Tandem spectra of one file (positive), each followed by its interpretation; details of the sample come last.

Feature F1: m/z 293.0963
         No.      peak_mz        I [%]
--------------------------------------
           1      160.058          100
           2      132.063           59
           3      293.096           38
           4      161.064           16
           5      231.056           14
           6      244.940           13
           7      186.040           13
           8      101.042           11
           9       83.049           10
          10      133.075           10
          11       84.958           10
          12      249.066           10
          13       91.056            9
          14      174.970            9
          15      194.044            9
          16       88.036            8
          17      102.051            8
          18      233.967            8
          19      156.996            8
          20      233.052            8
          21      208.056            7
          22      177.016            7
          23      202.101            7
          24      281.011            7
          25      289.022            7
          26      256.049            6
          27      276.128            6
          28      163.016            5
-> Tentative composition C10H17N2O8+. RT 0.4 min.

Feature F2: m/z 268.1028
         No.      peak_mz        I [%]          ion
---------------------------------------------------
           1      136.059          100
           2      268.105           28 C10H14N5O4+ (precursor)
           3      137.060           24
           4       89.033            8 C2H5N2O2+ (loss of C8H9N3O2)
           5      118.915            7
           6      144.955            6
           7      261.104            6
           8      204.096            6
           9      106.030            5
          10       85.025            5
          11      119.034            5
          12      188.041            5
          13      222.959            5
          14      137.827            5
          15      226.982            4
          16      145.043            4
          17      133.093            4
          18      135.827            4
          19      221.009            4
-> C10H14N5O4+; most likely C10H13N5O4 as [M+H]+. No structure assigned. This scan alone may not settle the call. Estimated probability 0.89. RT 0.5 min.
Possible structures for C10H13N5O4 [M+H]+ (probability): Adenosine, Nc1ncnc2c1ncn2C1OC(CO)C(O)C1O (29%); 2-(hydroxymethyl)-5-(2-imino-1H-purin-9-yl)oxolane-3,4-diol, N=c1nc2c(c[nH]1)ncn2C1OC(CO)C(O)C1O (7%); not listed (64%)

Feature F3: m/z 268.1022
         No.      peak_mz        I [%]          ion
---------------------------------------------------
           1      136.060          100 C4H10NO4+ (loss of C6H4N4)
           2      268.101           21 C10H14N5O4+ (precursor)
           3      137.061           10
           4      204.138            6
           5      123.045            6 C7H7O2+ (loss of C3H7N5O2)
           6      166.086            5
           7      186.021            5
           8      177.006            4
           9      251.150            4
          10      178.036            4 C6H4N5O2+ (loss of C4H10O2)
          11      241.132            4
          12      152.056            4
-> Tentatively Adenosine, Nc1ncnc2c1ncn2C1OC(CO)C(O)C1O or a related isomer (C10H13N5O4, [M+H]+). This scan alone may not settle the call. Estimated probability 0.53. RT 0.5 min.
Possible structures for C10H13N5O4 [M+H]+ (probability): Adenosine, Nc1ncnc2c1ncn2C1OC(CO)C(O)C1O (24%); not listed (76%)

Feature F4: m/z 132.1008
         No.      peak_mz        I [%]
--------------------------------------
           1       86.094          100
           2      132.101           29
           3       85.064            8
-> Tentative composition C6H14NO2+. This scan alone may not settle the call. RT 0.5 min.

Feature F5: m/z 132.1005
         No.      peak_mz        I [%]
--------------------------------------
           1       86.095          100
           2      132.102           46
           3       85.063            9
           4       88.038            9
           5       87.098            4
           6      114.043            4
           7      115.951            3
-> Mass differences fit CH2O2 to 86.095. Fragments with one fitting formula: 88.038 C3H6NO2+. RT 0.5 min.

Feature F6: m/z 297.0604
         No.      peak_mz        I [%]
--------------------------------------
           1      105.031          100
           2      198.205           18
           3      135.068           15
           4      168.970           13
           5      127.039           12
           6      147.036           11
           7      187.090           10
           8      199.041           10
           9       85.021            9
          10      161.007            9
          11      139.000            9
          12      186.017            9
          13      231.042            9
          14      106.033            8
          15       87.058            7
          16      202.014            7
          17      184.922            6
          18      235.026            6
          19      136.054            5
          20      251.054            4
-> Tentative composition C13H13O8+. Another ion of the same compound would help confirm this. Some main peaks are unassigned, so the spectrum may be mixed. RT 0.5 min.

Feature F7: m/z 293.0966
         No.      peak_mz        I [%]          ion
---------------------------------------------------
           1      160.060          100 C6H10NO4+ (loss of C4H7NO4)
           2      132.064           42 C5H10NO3+ (loss of C5H7NO5)
           3      293.095           31 C10H17N2O8+ (precursor)
           4      161.062           11
           5      130.113           11
           6      274.090           11
           7      207.048           10 C7H11O7+ (loss of C3H6N2O)
           8      189.050            9 C6H9N2O5+ (loss of C4H8O3)
           9       84.961            8
          10       86.060            8    C4H8NO+
          11      177.029            8 C8H5N2O3+ (loss of C2H12O5)
          12      196.066            8
          13      164.056            7
          14      197.014            7
          15      243.082            7 C6H15N2O8+ (loss of C4H2)
          16      157.952            7
          17      173.044            7 C7H9O5+ (loss of C3H8N2O3)
          18      128.965            7
          19      187.005            7
          20       90.949            6
          21      147.975            6
          22      163.031            5
          23      169.995            5
          24      291.122            5
          25      134.043            5
          26      233.172            5
          27      112.093            5
          28      183.027            5 C8H7O5+ (loss of C2H10N2O3)
          29      203.131            5
          30      133.060            4 C4H9N2O3+ (loss of C6H8O5)
          31      286.901            4
          32      206.956            4
          33      158.950            3
          34      159.051            3
          35       98.982            3
          36      157.072            3
-> Tentatively EDTA, O=C(O)CN(CCN(CC(=O)O)CC(=O)O)CC(=O)O (C10H16N2O8, [M+H]+). Likely class: Carboxylic acids and derivatives. Estimated probability 0.58. RT 0.4 min.
Possible structures for C10H16N2O8 [M+H]+ (probability): EDTA, O=C(O)CN(CCN(CC(=O)O)CC(=O)O)CC(=O)O (58%); not listed (42%)

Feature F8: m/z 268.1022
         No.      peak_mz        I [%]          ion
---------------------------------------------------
           1      136.059          100 C4H10NO4+ (loss of C6H4N4)
           2      196.046           12 C6H6N5O3+ (loss of C4H8O)
           3      154.944           11
           4      191.036           11
           5      124.037            9
           6      145.021            9
           7      180.982            8
           8      159.050            7 C4H7N4O3+ (loss of C6H7NO)
           9      166.087            7
          10      196.104            7
          11      132.979            6
          12      216.915            6
          13      197.007            6
          14      137.062            5
          15      241.047            4
          16      120.993            4
-> C10H14N5O4+; most likely C10H13N5O4 as [M+H]+. No structure assigned. Likely class: Purine nucleosides. This scan alone may not settle the call. Estimated probability 0.89. RT 0.4 min.
Possible structures for C10H13N5O4 [M+H]+ (probability): Adenosine, Nc1ncnc2c1ncn2C1OC(CO)C(O)C1O (28%); 2-(6-aminopurin-9-yl)-5-methoxyoxolane-3,4-diol, COC1OC(n2cnc3c(N)ncnc32)C(O)C1O (7%); not listed (65%)

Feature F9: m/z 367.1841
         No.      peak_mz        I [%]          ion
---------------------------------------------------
           1      367.184          100 C18H27N2O6+ (precursor)
           2      160.075           29  C10H10NO+
           3      322.126           17 C16H20NO6+ (loss of C2H7N)
           4      323.131            9
           5      261.052            4
           6      160.052            3
           7      306.035            3
           8      205.135            3
           9      345.151            3
          10      132.077            3
          11      172.989            3
          12      228.051            3 C9H10NO6+ (loss of C9H17N)
          13      266.955            3
          14      323.920            2
          15      120.079            2    C8H10N+
          16      334.960            2
          17      130.977            2
          18      137.041            2
          19      177.076            2 C7H13O5+ (loss of C11H14N2O)
          20      196.067            2
          21      203.058            2
          22      154.977            2
          23      351.161            2
          24      365.277            2
          25      213.036            2
          26      293.059            2
          27      365.139            2
          28      122.021            2
          29      146.939            2
          30      254.948            2
          31      305.030            2
          32      365.101            2
          33      106.034            1
          34      269.054            1
          35      324.050            1
-> C18H27N2O6+; most likely C18H26N2O6 as [M+H]+. No structure assigned. This scan alone may not settle the call. Estimated probability 0.90. RT 0.7 min.
Possible structures for C18H26N2O6 [M+H]+ (probability): CN(C)CCc1c[nH]c2ccc(OC3OC(CO)C(O)C(O)C3O)cc12 (48%); CN(C)CCc1c[nH]c2cc(OC3OC(CO)C(O)C(O)C3O)ccc12 (17%); not listed (35%)

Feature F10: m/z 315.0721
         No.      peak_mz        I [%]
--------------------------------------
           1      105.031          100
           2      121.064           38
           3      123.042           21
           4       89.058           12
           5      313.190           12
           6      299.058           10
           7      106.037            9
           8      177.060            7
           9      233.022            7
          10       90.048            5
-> Ion formula C13H15O9+; adduct and structure open. This scan alone may not settle the call. Some main peaks are unassigned, so the spectrum may be mixed. RT 0.5 min.

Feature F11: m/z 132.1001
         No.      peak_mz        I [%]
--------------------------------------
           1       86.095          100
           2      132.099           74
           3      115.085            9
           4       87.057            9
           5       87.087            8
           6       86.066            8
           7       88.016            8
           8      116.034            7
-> Mass differences fit CH2O2 to 86.095. Fragments with one fitting formula: 86.095 C5H12N+. RT 0.4 min.

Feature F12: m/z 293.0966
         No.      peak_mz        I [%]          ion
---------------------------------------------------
           1      160.059          100 C6H10NO4+ (loss of C4H7NO4)
           2      293.093           45
           3      132.062           23
           4      291.127           15
           5      247.093            8 C9H15N2O6+ (loss of CH2O2)
           6      116.076            6
           7      144.095            6
           8      207.059            5 C6H11N2O6+ (loss of C4H6O2)
           9      206.954            5
          10      161.061            5
          11      220.933            5
          12      225.057            5
          13      105.033            4 C7H5O+ (loss of C3H12N2O7)
          14      206.034            4
          15      106.035            4
          16      181.013            4
          17      192.019            4
          18      220.182            4
          19      235.051            4
          20      290.056            4
          21      195.986            3
          22      197.039            3
          23      101.057            3
          24      228.080            3
          25      247.062            3
          26      287.024            3
          27       83.015            3
          28      102.057            3
          29      114.052            3
          30      147.041            3
          31      160.026            3
-> Tentatively EDTA, O=C(O)CN(CCN(CC(=O)O)CC(=O)O)CC(=O)O (C10H16N2O8, [M+H]+). Likely class: Carboxylic acids and derivatives. Estimated probability 0.58. RT 0.4 min.
Possible structures for C10H16N2O8 [M+H]+ (probability): EDTA, O=C(O)CN(CCN(CC(=O)O)CC(=O)O)CC(=O)O (58%); not listed (42%)

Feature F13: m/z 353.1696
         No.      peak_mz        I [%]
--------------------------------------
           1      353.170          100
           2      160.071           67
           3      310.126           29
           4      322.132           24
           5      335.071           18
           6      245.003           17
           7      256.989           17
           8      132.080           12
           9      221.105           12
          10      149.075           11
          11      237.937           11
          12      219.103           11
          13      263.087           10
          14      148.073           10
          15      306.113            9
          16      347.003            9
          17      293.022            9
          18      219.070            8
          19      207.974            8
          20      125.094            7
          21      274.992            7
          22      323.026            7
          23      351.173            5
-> Ion formula C17H25N2O6+; adduct and structure open. This scan alone may not settle the call. RT 0.6 min.

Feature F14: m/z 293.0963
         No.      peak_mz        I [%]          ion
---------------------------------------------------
           1      160.059          100 C6H10NO4+ (loss of C4H7NO4)
           2      132.063           51
           3      293.096           37 C10H17N2O8+ (precursor)
           4       86.056           15
           5      232.078           14
           6      291.128           14
           7      114.054           12 C5H8NO2+ (loss of C5H9NO6)
           8      133.070           11
           9       98.969            7
          10      111.037            6
          11      118.026            6
          12      196.092            6
          13      105.035            5
          14      148.057            5
          15      132.096            5
          16      161.091            5 C6H13N2O3+ (loss of C4H4O5)
          17      196.058            5
          18      102.051            5
          19      132.021            5
          20      175.116            5
          21      214.949            5
          22      135.973            4
          23      223.923            4
          24      115.075            4
          25      175.005            4
          26      225.060            4
          27      228.096            4
          28      177.005            3
          29      247.091            3
-> Tentatively EDTA, O=C(O)CN(CCN(CC(=O)O)CC(=O)O)CC(=O)O (C10H16N2O8, [M+H]+). Estimated probability 0.58. RT 0.4 min.
Possible structures for C10H16N2O8 [M+H]+ (probability): EDTA, O=C(O)CN(CCN(CC(=O)O)CC(=O)O)CC(=O)O (58%); O=COCN(CCN(CC(=O)O)CC(=O)O)COC=O (5%); not listed (37%)

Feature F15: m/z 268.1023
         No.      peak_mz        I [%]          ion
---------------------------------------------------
           1      136.059          100 C4H10NO4+ (loss of C6H4N4)
           2      268.103           23 C10H14N5O4+ (precursor)
           3      246.938           11
           4      137.059            8
           5      239.922            8
           6      221.053            8
           7      145.058            7
           8      167.993            6
           9      238.999            6
          10      118.085            5
          11      251.170            5
          12      107.072            5
          13      175.976            5
          14      242.920            5
          15      182.079            4
-> Tentatively Adenosine, Nc1ncnc2c1ncn2C1OC(CO)C(O)C1O or a related isomer (C10H13N5O4, [M+H]+). This scan alone may not settle the call. Estimated probability 0.53. RT 0.5 min.
Possible structures for C10H13N5O4 [M+H]+ (probability): Adenosine, Nc1ncnc2c1ncn2C1OC(CO)C(O)C1O (24%); not listed (76%)

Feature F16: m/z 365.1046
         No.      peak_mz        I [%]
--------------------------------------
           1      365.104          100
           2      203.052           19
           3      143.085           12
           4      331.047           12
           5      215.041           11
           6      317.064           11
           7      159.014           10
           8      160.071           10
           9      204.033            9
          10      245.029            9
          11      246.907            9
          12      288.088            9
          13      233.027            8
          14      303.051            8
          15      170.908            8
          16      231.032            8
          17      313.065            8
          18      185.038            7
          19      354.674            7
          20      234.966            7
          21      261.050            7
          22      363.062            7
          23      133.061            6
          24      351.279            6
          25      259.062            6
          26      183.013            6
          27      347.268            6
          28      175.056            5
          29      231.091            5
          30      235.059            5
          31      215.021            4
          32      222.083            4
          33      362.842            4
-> Tentative composition C12H22NaO11+. This scan alone may not settle the call. RT 0.4 min.

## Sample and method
Instrument: maXis 4G
Study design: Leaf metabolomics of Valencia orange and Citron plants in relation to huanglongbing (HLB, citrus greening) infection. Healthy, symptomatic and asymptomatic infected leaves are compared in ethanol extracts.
Sample metadata: run type: blank
Dataset: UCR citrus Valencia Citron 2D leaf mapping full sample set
